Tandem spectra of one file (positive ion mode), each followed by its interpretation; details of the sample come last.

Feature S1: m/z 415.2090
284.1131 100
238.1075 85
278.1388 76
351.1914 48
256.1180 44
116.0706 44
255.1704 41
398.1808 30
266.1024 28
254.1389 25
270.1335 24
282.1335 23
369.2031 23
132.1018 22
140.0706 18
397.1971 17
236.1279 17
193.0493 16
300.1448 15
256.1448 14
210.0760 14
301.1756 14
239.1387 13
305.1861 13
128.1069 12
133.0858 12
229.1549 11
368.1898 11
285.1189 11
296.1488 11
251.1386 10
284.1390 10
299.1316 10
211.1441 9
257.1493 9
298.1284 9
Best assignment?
Ion C19H31N2O8+, likely [M+H]+ of C19H30N2O8; structure open. (p = 0.85). RT = 200 s.
Peak formulas, by exact mass: m/z 116.0706 C5H10NO2+; m/z 128.1069 C7H14NO+; m/z 132.1018 C6H14NO2+; m/z 133.0858 C6H13O3+; m/z 140.0706 C7H10NO2+; m/z 193.0493 C10H9O4+; m/z 210.0760 C10H12NO4+; m/z 211.1441 C11H19N2O2+; m/z 229.1549 C11H21N2O3+ (C8H10O5 lost); m/z 236.1279 C13H18NO3+ (C6H13NO5 lost); m/z 238.1075 C12H16NO4+ (C7H15NO4 lost); m/z 239.1387 C12H19N2O3+ (C7H12O5 lost); m/z 251.1386 C13H19N2O3+ (C6H12O5 lost); m/z 254.1389 C13H20NO4+ (C6H11NO4 lost); m/z 255.1704 C13H23N2O3+ (C6H8O5 lost); m/z 256.1180 C12H18NO5+ (C7H13NO3 lost); m/z 257.1493 C12H21N2O4+ (C7H10O4 lost); m/z 266.1024 C13H16NO5+ (C6H15NO3 lost); m/z 270.1335 C13H20NO5+ (C6H11NO3 lost); m/z 278.1388 C15H20NO4+ (C4H11NO4 lost); m/z 282.1335 C14H20NO5+ (C5H11NO3 lost); m/z 284.1131 C13H18NO6+ (C6H13NO2 lost); m/z 296.1488 C15H22NO5+ (C4H9NO3 lost); m/z 298.1284 C14H20NO6+ (C5H11NO2 lost); m/z 300.1448 C14H22NO6+ (C5H9NO2 lost); m/z 301.1756 C14H25N2O5+ (C5H6O3 lost); m/z 305.1861 C17H25N2O3+ (C2H6O5 lost); m/z 351.1914 C18H27N2O5+ (CH2O2 + H2O lost); m/z 369.2031 C18H29N2O6+ (CH2O2 lost); m/z 397.1971 C19H29N2O7+ (H2O lost); m/z 398.1808 C19H28NO8+ (NH3 lost)

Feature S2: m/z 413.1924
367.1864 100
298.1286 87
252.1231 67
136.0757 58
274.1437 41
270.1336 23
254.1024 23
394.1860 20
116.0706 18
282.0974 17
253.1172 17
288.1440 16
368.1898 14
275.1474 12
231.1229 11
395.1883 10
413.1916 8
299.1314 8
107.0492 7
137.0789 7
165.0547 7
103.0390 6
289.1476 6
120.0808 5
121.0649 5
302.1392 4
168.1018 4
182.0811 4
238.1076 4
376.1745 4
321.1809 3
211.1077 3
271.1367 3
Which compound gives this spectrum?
Ion C19H29N2O8+, likely [M+H]+ of C19H28N2O8; structure open. (p = 0.86). RT = 202 s.
Peak formulas, by exact mass: m/z 103.0390 C4H7O3+; m/z 107.0492 C7H7O+; m/z 116.0706 C5H10NO2+; m/z 121.0649 C8H9O+; m/z 136.0757 C8H10NO+; m/z 165.0547 C9H9O3+; m/z 168.1018 C9H14NO2+; m/z 231.1229 C11H19O5+ (C8H10N2O3 lost); m/z 252.1231 C13H18NO4+ (C6H11NO4 lost); m/z 254.1024 C12H16NO5+ (C7H13NO3 lost); m/z 270.1336 C13H20NO5+ (C6H9NO3 lost); m/z 274.1437 C16H20NO3+ (C3H9NO5 lost); m/z 282.0974 C13H16NO6+ (C6H13NO2 lost); m/z 288.1440 C13H22NO6+ (C6H7NO2 lost); m/z 298.1286 C14H20NO6+ (C5H9NO2 lost); m/z 302.1392 C17H20NO4+ (C2H9NO4 lost); m/z 367.1864 C18H27N2O6+ (CH2O2 lost); m/z 413.1916 C19H29N2O8+ precursor

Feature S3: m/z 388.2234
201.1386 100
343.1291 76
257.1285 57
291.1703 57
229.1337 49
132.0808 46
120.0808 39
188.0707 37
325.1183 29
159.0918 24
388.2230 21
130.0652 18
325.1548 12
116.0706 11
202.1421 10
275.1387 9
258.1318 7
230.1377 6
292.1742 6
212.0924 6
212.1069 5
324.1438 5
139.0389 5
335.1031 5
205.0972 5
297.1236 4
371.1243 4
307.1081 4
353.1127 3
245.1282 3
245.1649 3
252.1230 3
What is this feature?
Ion C21H30N3O4+, likely [M+H]+ of C21H29N3O4; structure open. (p = 0.82). RT = 206 s.
Peak formulas, by exact mass: m/z 116.0706 C5H10NO2+; m/z 130.0652 C9H8N+; m/z 132.0808 C9H10N+; m/z 139.0389 C7H7O3+; m/z 159.0918 C10H11N2+; m/z 188.0707 C11H10NO2+; m/z 201.1386 C13H17N2+ (C8H13NO4 lost); m/z 205.0972 C11H13N2O2+ (C10H17NO2 lost); m/z 212.0924 C10H14NO4+ (C11H16N2 lost); m/z 212.1069 C14H14NO+ (C7H16N2O3 lost); m/z 229.1337 C14H17N2O+ (C7H13NO3 lost); m/z 257.1285 C15H17N2O2+ (C6H13NO2 lost); m/z 275.1387 C15H19N2O3+ (C6H11NO lost); m/z 291.1703 C16H23N2O3+ (C5H7NO lost); m/z 325.1548 C19H21N2O3+ (C2H9NO lost); m/z 388.2230 C21H30N3O4+ precursor

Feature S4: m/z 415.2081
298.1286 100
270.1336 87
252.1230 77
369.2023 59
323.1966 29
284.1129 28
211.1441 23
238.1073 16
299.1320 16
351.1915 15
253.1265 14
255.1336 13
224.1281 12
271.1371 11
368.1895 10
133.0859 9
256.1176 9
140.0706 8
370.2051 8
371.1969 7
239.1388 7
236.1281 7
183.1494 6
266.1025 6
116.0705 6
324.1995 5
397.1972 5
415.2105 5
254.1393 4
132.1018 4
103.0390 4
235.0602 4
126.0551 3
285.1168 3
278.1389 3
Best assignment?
Ion C19H31N2O8+, likely [M+H]+ of C19H30N2O8; structure open. (p = 0.86). RT = 207 s.
Peak formulas, by exact mass: m/z 103.0390 C4H7O3+; m/z 116.0705 C5H10NO2+; m/z 132.1018 C6H14NO2+; m/z 133.0859 C6H13O3+; m/z 140.0706 C7H10NO2+; m/z 183.1494 C10H19N2O+; m/z 211.1441 C11H19N2O2+; m/z 224.1281 C12H18NO3+ (C7H13NO5 lost); m/z 236.1281 C13H18NO3+ (C6H13NO5 lost); m/z 238.1073 C12H16NO4+ (C7H15NO4 lost); m/z 239.1388 C12H19N2O3+ (C7H12O5 lost); m/z 252.1230 C13H18NO4+ (C6H13NO4 lost); m/z 254.1393 C13H20NO4+ (C6H11NO4 lost); m/z 255.1336 C12H19N2O4+ (C7H12O4 lost); m/z 256.1176 C12H18NO5+ (C7H13NO3 lost); m/z 266.1025 C13H16NO5+ (C6H15NO3 lost); m/z 270.1336 C13H20NO5+ (C6H11NO3 lost); m/z 284.1129 C13H18NO6+ (C6H13NO2 lost); m/z 298.1286 C14H20NO6+ (C5H11NO2 lost); m/z 323.1966 C17H27N2O4+ (C2H4O4 lost); m/z 351.1915 C18H27N2O5+ (CH2O2 + H2O lost); m/z 369.2023 C18H29N2O6+ (CH2O2 lost); m/z 397.1972 C19H29N2O7+ (H2O lost); m/z 415.2105 C19H31N2O8+ precursor

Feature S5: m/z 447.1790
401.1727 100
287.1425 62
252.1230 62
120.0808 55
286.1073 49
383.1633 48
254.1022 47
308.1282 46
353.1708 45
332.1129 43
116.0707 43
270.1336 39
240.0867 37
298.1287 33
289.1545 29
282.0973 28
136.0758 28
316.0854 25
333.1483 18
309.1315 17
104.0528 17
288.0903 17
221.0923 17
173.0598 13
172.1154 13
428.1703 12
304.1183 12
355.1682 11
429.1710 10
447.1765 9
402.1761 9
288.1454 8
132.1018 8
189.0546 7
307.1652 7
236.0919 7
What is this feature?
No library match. No confident formula. Losses from the precursor: CH2O2 to 401.1727, CH2O2 + H2O to 383.1633. By mass alone: 136.0758 C8H10NO+, 132.1018 C6H14NO2+, 116.0707 C5H10NO2+. RT = 219 s

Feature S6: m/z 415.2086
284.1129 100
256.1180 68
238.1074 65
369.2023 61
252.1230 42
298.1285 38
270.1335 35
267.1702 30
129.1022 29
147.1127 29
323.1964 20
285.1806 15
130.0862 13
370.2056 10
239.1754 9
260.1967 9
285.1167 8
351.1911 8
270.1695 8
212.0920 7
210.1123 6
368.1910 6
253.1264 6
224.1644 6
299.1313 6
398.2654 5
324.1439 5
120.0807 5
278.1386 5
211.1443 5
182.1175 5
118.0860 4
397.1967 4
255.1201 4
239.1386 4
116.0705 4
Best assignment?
Ion C19H31N2O8+, likely [M+H]+ of C19H30N2O8; structure open. (p = 0.85). RT = 219 s.
Peak formulas, by exact mass: m/z 118.0860 C5H12NO2+; m/z 129.1022 C6H13N2O+; m/z 130.0862 C6H12NO2+; m/z 147.1127 C6H15N2O2+; m/z 182.1175 C10H16NO2+; m/z 210.1123 C11H16NO3+; m/z 211.1443 C11H19N2O2+; m/z 212.0920 C10H14NO4+; m/z 224.1644 C13H22NO2+ (C6H9NO6 lost); m/z 238.1074 C12H16NO4+ (C7H15NO4 lost); m/z 239.1386 C12H19N2O3+ (C7H12O5 lost); m/z 239.1754 C13H23N2O2+ (C6H8O6 lost); m/z 252.1230 C13H18NO4+ (C6H13NO4 lost); m/z 256.1180 C12H18NO5+ (C7H13NO3 lost); m/z 267.1702 C14H23N2O3+ (C5H8O5 lost); m/z 270.1335 C13H20NO5+ (C6H11NO3 lost); m/z 270.1695 C14H24NO4+ (C5H7NO4 lost); m/z 278.1386 C15H20NO4+ (C4H11NO4 lost); m/z 284.1129 C13H18NO6+ (C6H13NO2 lost); m/z 285.1806 C14H25N2O4+ (C5H6O4 lost); m/z 298.1285 C14H20NO6+ (C5H11NO2 lost); m/z 323.1964 C17H27N2O4+ (C2H4O4 lost); m/z 324.1439 C16H22NO6+ (C3H9NO2 lost); m/z 351.1911 C18H27N2O5+ (CH2O2 + H2O lost); m/z 369.2023 C18H29N2O6+ (CH2O2 lost); m/z 397.1967 C19H29N2O7+ (H2O lost)

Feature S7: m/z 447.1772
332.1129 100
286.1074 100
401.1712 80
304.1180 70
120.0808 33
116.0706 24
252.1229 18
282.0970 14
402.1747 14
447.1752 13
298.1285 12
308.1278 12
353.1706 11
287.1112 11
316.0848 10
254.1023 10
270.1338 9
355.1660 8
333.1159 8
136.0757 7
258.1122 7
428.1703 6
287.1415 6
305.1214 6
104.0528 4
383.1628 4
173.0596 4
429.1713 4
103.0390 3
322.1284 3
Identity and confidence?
Tentative composition C22H27N2O8+. A better scan would help confirm this. (p = 0.56). RT = 224 s.
Peak formulas, by exact mass: m/z 116.0706 C5H10NO2+; m/z 136.0757 C8H10NO+; m/z 252.1229 C13H18NO4+ (C9H9NO4 lost); m/z 254.1023 C12H16NO5+ (C10H11NO3 lost); m/z 258.1122 C15H16NO3+ (C7H11NO5 lost); m/z 270.1338 C13H20NO5+ (C9H7NO3 lost); m/z 282.0970 C13H16NO6+ (C9H11NO2 lost); m/z 286.1074 C16H16NO4+ (C6H11NO4 lost); m/z 298.1285 C14H20NO6+ (C8H7NO2 lost); m/z 304.1180 C16H18NO5+ (C6H9NO3 lost); m/z 308.1278 C19H18NO3+ (C3H9NO5 lost); m/z 332.1129 C17H18NO6+ (C5H9NO2 lost); m/z 355.1660 C20H23N2O4+ (C2H4O4 lost); m/z 401.1712 C21H25N2O6+ (CH2O2 lost); m/z 447.1752 C22H27N2O8+ precursor

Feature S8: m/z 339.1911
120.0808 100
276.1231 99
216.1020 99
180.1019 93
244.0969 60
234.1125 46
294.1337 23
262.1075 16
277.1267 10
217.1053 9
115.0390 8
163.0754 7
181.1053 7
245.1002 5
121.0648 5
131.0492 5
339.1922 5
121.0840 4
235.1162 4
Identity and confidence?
Tentative composition C17H27N2O5+. (p = 0.61). RT = 229 s.
Peak formulas, by exact mass: m/z 115.0390 C5H7O3+; m/z 121.0648 C8H9O+; m/z 131.0492 C9H7O+; m/z 163.0754 C10H11O2+ (C7H16N2O3 lost); m/z 180.1019 C10H14NO2+ (C7H13NO3 lost); m/z 234.1125 C13H16NO3+ (C4H11NO2 lost); m/z 244.0969 C14H14NO3+ (C3H13NO2 lost); m/z 262.1075 C14H16NO4+ (C3H11NO lost); m/z 276.1231 C15H18NO4+ (C2H9NO lost); m/z 294.1337 C15H20NO5+ (C2H7N lost); m/z 339.1922 C17H27N2O5+ precursor

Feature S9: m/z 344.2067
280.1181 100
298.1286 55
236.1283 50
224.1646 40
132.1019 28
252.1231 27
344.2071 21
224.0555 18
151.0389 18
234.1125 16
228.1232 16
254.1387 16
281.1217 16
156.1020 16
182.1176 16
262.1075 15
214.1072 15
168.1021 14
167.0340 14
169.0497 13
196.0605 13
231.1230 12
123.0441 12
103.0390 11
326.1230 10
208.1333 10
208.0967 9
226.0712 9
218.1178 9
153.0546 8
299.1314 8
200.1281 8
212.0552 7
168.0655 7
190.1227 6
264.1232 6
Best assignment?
Composition C17H30NO6+; not identified further. A better scan would help confirm this. Some main peaks are unassigned, so the spectrum may be mixed. RT = 230 s

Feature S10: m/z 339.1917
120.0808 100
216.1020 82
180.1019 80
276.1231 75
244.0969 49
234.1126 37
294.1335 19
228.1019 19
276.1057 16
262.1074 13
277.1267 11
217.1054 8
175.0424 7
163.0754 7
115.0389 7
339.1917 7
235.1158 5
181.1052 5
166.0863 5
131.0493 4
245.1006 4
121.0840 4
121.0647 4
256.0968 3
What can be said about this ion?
Tentative composition C17H27N2O5+. (p = 0.61). RT = 234 s.
Peak formulas, by exact mass: m/z 115.0389 C5H7O3+; m/z 131.0493 C9H7O+; m/z 163.0754 C10H11O2+ (C7H16N2O3 lost); m/z 166.0863 C9H12NO2+ (C8H15NO3 lost); m/z 180.1019 C10H14NO2+ (C7H13NO3 lost); m/z 228.1019 C14H14NO2+ (C3H13NO3 lost); m/z 234.1126 C13H16NO3+ (C4H11NO2 lost); m/z 244.0969 C14H14NO3+ (C3H13NO2 lost); m/z 262.1074 C14H16NO4+ (C3H11NO lost); m/z 276.1231 C15H18NO4+ (C2H9NO lost); m/z 294.1335 C15H20NO5+ (C2H7N lost); m/z 339.1917 C17H27N2O5+ precursor

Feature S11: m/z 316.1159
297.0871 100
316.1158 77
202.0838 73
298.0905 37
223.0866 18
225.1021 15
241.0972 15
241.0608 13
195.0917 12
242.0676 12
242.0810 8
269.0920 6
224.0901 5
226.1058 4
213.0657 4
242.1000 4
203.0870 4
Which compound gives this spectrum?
Composition C15H19NNaO5+; not identified further. This ion alone may not settle the call. Some main peaks are unassigned, so the spectrum may be mixed. RT = 243 s

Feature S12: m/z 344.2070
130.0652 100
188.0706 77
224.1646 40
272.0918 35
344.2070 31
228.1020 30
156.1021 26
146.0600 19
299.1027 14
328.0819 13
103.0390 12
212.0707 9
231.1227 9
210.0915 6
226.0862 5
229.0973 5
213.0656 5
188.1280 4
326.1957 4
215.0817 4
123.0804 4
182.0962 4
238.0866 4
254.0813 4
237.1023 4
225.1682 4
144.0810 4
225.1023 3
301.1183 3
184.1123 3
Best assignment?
Composition C17H30NO6+; not identified further. A better scan would help confirm this. (p = 0.96). RT = 262 s.
Peak formulas, by exact mass: m/z 103.0390 C4H7O3+; m/z 123.0804 C8H11O+; m/z 130.0652 C9H8N+; m/z 146.0600 C9H8NO+ (C8H22O5 lost); m/z 156.1021 C8H14NO2+ (C9H16O4 lost); m/z 182.0962 C13H12N+ (C4H18O6 lost); m/z 188.0706 C11H10NO2+ (C6H20O4 lost); m/z 188.1280 C9H18NO3+ (C8H12O3 lost); m/z 224.1646 C13H22NO2+ (C4H8O4 lost); m/z 228.1020 C14H14NO2+ (C3H16O4 lost); m/z 231.1227 C11H19O5+ (C6H11NO lost); m/z 326.1957 C17H28NO5+ (H2O lost); m/z 344.2070 C17H30NO6+ precursor

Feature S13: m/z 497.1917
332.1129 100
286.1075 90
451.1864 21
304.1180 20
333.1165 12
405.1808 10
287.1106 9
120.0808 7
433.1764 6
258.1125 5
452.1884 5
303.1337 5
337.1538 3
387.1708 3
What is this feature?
Ion C26H29N2O8+, likely [M+H]+ of C26H28N2O8; structure open. (p = 0.80). RT = 263 s.
Peak formulas, by exact mass: m/z 258.1125 C15H16NO3+; m/z 286.1075 C16H16NO4+; m/z 303.1337 C16H19N2O4+ (C10H10O4 lost); m/z 304.1180 C16H18NO5+ (C10H11NO3 lost); m/z 332.1129 C17H18NO6+ (C9H11NO2 lost); m/z 405.1808 C24H25N2O4+ (C2H4O4 lost); m/z 433.1764 C25H25N2O5+ (CH2O2 + H2O lost); m/z 451.1864 C25H27N2O6+ (CH2O2 lost)

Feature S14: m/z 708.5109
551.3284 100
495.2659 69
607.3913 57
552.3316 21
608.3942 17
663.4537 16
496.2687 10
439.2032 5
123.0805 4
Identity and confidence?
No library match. Formula candidates: C46H66N3O3+ (score 0.19, explains 70%). Losses from the precursor: C2H7N to 663.4537. RT = 508 s

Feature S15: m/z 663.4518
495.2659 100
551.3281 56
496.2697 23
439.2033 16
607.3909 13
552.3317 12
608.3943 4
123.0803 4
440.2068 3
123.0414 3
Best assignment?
[M+H]+ of C42H63O4P, probably Tris(2,4-di-tert-butylphenyl)phosphate, CC(C)(C)c1ccc(OP(=O)(Oc2ccc(C(C)(C)C)cc2C(C)(C)C)Oc2ccc(C(C)(C)C)cc2C(C)(C)C)c(C(C)(C)C)c1. Likely class: Organic phosphoric acids and derivatives. (p = 0.83). RT = 511 s.
Ranked candidates for C42H63O4P [M+H]+: 0.83 Tris(2,4-di-tert-butylphenyl)phosphate, CC(C)(C)c1ccc(OP(=O)(Oc2ccc(C(C)(C)C)cc2C(C)(C)C)Oc2ccc(C(C)(C)C)cc2C(C)(C)C)c(C(C)(C)C)c1; 0.17 something else
Peak formulas, by exact mass: m/z 439.2033 C26H32O4P+; m/z 495.2659 C30H40O4P+ (C12H24 lost); m/z 551.3281 C34H48O4P+ (C8H16 lost); m/z 607.3909 C38H56O4P+ (C4H8 lost)

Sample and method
Organism or sample type: Streptomyces sp. BK447
MS platform: Q Exactive
Study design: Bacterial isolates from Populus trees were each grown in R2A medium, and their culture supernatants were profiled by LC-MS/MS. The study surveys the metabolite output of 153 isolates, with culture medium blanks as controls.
Sample metadata: method: C18 reverse phase, positive mode, Q Exactive; material: culture supernatant; strain: Streptomyces sp. BK447; extract: methanol-water (1:1); medium: R2A
Title: Populus trees 153 microbial isolates
Accession: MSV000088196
